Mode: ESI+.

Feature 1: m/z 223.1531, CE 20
(89.059 : 999) <C4H9O2+ (loss of C6H14O3)> | (101.060 : 346) <C5H9O2+ (loss of C5H14O3)> | (103.076 : 494) <C5H11O2+ (loss of C5H12O3)>
-> Ion C10H23O5+, likely [M+H]+ of C10H22O5; structure open. tR 2.4 min.
Candidates for C10H22O5 [M+H]+, with the chance of each: Tetraglyme, COCCOCCOCCOCCOC, p=0.13 | not listed, p=0.87

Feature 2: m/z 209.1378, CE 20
(89.060 : 999) <C4H9O2+ (loss of C5H12O3)> | (117.091 : 222) <C6H13O2+ (loss of C3H8O3)> | (133.087 : 260) <C6H13O3+ (loss of C3H8O2)>
-> Ion formula C9H21O5+; adduct and structure open. tR 2.6 min.
Candidates for C9H20O5 [M+H]+, with the chance of each: COCCOCCOCCOCCO, p=0.11 | not listed, p=0.89

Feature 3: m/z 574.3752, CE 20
(89.060 : 565) <C4H9O2+> | (103.039 : 505) <C4H7O3+> | (103.075 : 400) <C5H11O2+> | (117.055 : 644) <C5H9O3+> | (133.086 : 423) <C6H13O3+> | (147.102 : 220) <C7H15O3+> | (177.111 : 152) <C8H17O4+> | (191.127 : 161) <C9H19O4+> | (557.353 : 152) <C26H53O12+ (loss of NH3)> | (574.381 : 999) <C26H56NO12+ precursor>
-> Ion C26H56NO12+, likely [M+NH4]+ of C26H52O12; structure open. This scan alone may not settle the call. tR 2.4 min.
Candidates for C26H52O12 [M+NH4]+, with the chance of each: COCCOCCOCCOCCOCCOCCOCCOCCOCCOCCC(=O)OC(C)(C)C, p=0.05 | CCOCCOCCOCCOCCOCCOCCOCCOCCOCCOCC(=O)OC(C)(C)C, p=0.04 | CCCCOCCOCCOCCOCCOCCOCCOCCOCCOCCOCCC(=O)OC, p=0.03 | not listed, p=0.88

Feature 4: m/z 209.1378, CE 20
(89.060 : 999) <C4H9O2+ (loss of C5H12O3)> | (117.091 : 533) <C6H13O2+ (loss of C3H8O3)>
-> Best ion formula, uncertain: C9H21O5+. tR 2.6 min.

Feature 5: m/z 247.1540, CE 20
(69.071 : 999) <C5H9+ (loss of C7H14O5)> | (97.065 : 734) <C6H9O+ (loss of C6H14O4)> | (143.071 : 650) <C7H11O3+ (loss of C5H12O2)>
-> Ion C12H23O5+, likely [M+H]+ of C12H22O5; structure open. tR 2.4 min.
Candidates for C12H22O5 [M+H]+, with the chance of each: 7-(5-hydroxypentoxy)-7-oxoheptanoic acid, O=C(O)CCCCCC(=O)OCCCCCO, p=0.20 | CC(C)(CO)COC(=O)CCCCCC(=O)O (in silico), p=0.14 | not listed, p=0.66

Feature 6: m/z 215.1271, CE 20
(67.055 : 471) <C5H7+ (loss of C6H12O4)> | (69.070 : 721) <C5H9+ (loss of C6H10O4)> | (81.070 : 617) <C6H9+ (loss of C5H10O4)> | (95.086 : 999) <C7H11+ (loss of C4H8O4)> | (101.059 : 460) <C5H9O2+ (loss of C6H10O2)> | (109.101 : 488) <C8H13+ (loss of C3H6O4)>
-> Ion C11H19O4+, likely [M+H]+ of C11H18O4; structure open. This scan alone may not settle the call. tR 2.5 min.

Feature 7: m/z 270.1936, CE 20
(89.060 : 999) <C4H9O2+ (loss of C7H19NO4)> | (103.076 : 100) <C5H11O2+ (loss of C6H17NO4)> | (117.055 : 102) <C5H9O3+ (loss of C6H19NO3)> | (133.086 : 368) <C6H13O3+ (loss of C5H15NO3)> | (147.101 : 69) <C7H15O3+ (loss of C4H13NO3)> | (151.096 : 120) <C6H15O4+ (loss of C5H13NO2)> | (177.111 : 125) <C8H17O4+ (loss of C3H11NO2)> | (195.122 : 65) <C8H19O5+ (loss of C3H9NO)> | (209.117 : 152) | (253.165 : 235) <C11H25O6+ (loss of NH3)>
-> Best ion formula, uncertain: C11H28NO6+. This ion alone may not settle the call. tR 2.6 min.

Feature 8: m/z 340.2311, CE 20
(89.060 : 999) <C4H9O2+> | (101.096 : 171) <C6H13O+> | (103.039 : 203) <C4H7O3+> | (103.075 : 611) <C5H11O2+> | (131.070 : 334) <C6H11O3+> | (133.086 : 368) <C6H13O3+> | (147.102 : 293) <C7H15O3+ (loss of C8H19NO4)> | (191.126 : 134) <C9H19O4+ (loss of C6H15NO3)> | (323.204 : 255) <C15H31O7+ (loss of NH3)> | (325.221 : 701)
-> Best ion formula, uncertain: C15H34NO7+. This ion alone may not settle the call. tR 2.5 min.

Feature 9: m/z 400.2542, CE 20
(89.060 : 732) <C4H9O2+> | (103.039 : 999) <C4H7O3+> | (103.075 : 225) <C5H11O2+> | (117.055 : 607) <C5H9O3+> | (133.086 : 320) <C6H13O3+> | (147.101 : 152) <C7H15O3+> | (383.228 : 713) <C17H35O9+ (loss of NH3)> | (384.231 : 178) | (385.243 : 332) | (400.254 : 151) <C17H38NO9+ precursor>
-> Best ion formula, uncertain: C17H38NO9+. tR 2.6 min.
Candidates for C17H34O9 [M+NH4]+, with the chance of each: CCOCCOCCOCCOCCOCCOCCOCC(=O)OC, p=0.18 | CCOC(=O)COCCOCCOCCOCCOCCOCCOC, p=0.06 | not listed, p=0.76

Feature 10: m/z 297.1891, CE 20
(89.060 : 999) <C4H9O2+> | (103.039 : 289) <C4H7O3+ (loss of C9H22O4)> | (133.087 : 319) <C6H13O3+ (loss of C7H16O4)> | (283.175 : 652) <C12H27O7+ (loss of CH2)>
-> [M+H]+ of C13H28O7; best candidate, uncertain: hexaethylene glycol monomethyl ether, COCCOCCOCCOCCOCCOCCO. This scan alone may not settle the call. tR 2.6 min.
Candidates for C13H28O7 [M+H]+, with the chance of each: hexaethylene glycol monomethyl ether, COCCOCCOCCOCCOCCOCCO, p=0.59 | not listed, p=0.41

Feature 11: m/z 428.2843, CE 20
(89.060 : 999) <C4H9O2+> | (103.039 : 478) <C4H7O3+> | (103.076 : 402) <C5H11O2+> | (117.055 : 859) <C5H9O3+> | (133.086 : 410) <C6H13O3+> | (147.101 : 240) <C7H15O3+> | (411.258 : 576) <C19H39O9+ (loss of NH3)> | (412.260 : 147) | (413.274 : 579) | (428.285 : 333) <C19H42NO9+ precursor>
-> Best ion formula, uncertain: C19H42NO9+. This spectrum alone may not be enough to confirm it. tR 2.5 min.

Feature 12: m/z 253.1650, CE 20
(101.059 : 999) <C5H9O2+ (loss of C6H16O4)> | (103.075 : 654) <C5H11O2+ (loss of C6H14O4)> | (117.091 : 636) <C6H13O2+ (loss of C5H12O4)>
-> Best ion formula, uncertain: C11H25O6+. This scan alone may not settle the call. tR 2.5 min.
Candidates for C11H24O6 [M+H]+, with the chance of each: 1,2,4,5,6-pentamethoxyhexan-3-ol, COCC(OC)C(O)C(OC)C(COC)OC, p=0.11 | 1,3,4,5,6-pentamethoxyhexan-2-ol, COCC(O)C(OC)C(OC)C(COC)OC, p=0.03 | not listed, p=0.86

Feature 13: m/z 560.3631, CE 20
(87.044 : 108) <C4H7O2+> | (89.060 : 614) <C4H9O2+> | (103.039 : 656) <C4H7O3+> | (103.075 : 272) <C5H11O2+> | (117.055 : 649) <C5H9O3+> | (133.086 : 434) <C6H13O3+> | (147.101 : 247) <C7H15O3+> | (177.112 : 135) <C8H17O4+> | (543.339 : 187) <C25H51O12+ (loss of NH3)> | (560.366 : 999) <C25H54NO12+ precursor>
-> Best ion formula, uncertain: C25H54NO12+. tR 2.4 min.
Candidates for C25H50O12 [M+NH4]+, with the chance of each: CCCCOCCOCCOCCOCCOCCOCCOCCOCCOCCOCC(=O)OC, p=0.19 | COCCOCCOCCOCCOCCOCCOCCOCCOCCOCC(=O)OC(C)(C)C, p=0.18 | not listed, p=0.63

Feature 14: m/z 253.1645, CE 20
(89.060 : 999) <C4H9O2+ (loss of C7H16O4)> | (101.060 : 518) <C5H9O2+ (loss of C6H16O4)> | (130.058 : 359) | (209.117 : 380)
-> Ion C11H25O6+, likely [M+H]+ of C11H24O6; structure open. This scan alone may not settle the call. tR 2.5 min.
Candidates for C11H24O6 [M+H]+, with the chance of each: COCCOCCOCOCCOCCOC, p=0.19 | 2,5,8,11,14-Pentaoxahexadecan-16-ol, COCCOCCOCCOCCOCCO, p=0.04 | not listed, p=0.77

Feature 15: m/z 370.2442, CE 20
(89.060 : 761) <C4H9O2+> | (103.039 : 622) <C4H7O3+> | (103.075 : 351) <C5H11O2+> | (117.055 : 999) <C5H9O3+> | (131.070 : 155) <C6H11O3+> | (133.086 : 385) <C6H13O3+> | (147.101 : 207) <C7H15O3+> | (161.080 : 178) <C7H13O4+> | (353.217 : 524) <C16H33O8+ (loss of NH3)> | (355.233 : 488)
-> Ion C16H36NO8+, likely [M+NH4]+ of C16H32O8; structure open. This scan alone may not settle the call. tR 2.5 min.

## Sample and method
Organism: Homo sapiens
Mass spectrometer: Bruker Impact II QqTOF
Method: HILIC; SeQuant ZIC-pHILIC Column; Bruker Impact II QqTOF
Clinical group: compensated NAFLD-related cirrhosis
Material: serum
This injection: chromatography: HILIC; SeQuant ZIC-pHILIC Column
Project: Cirrhosis-related metabolomics study
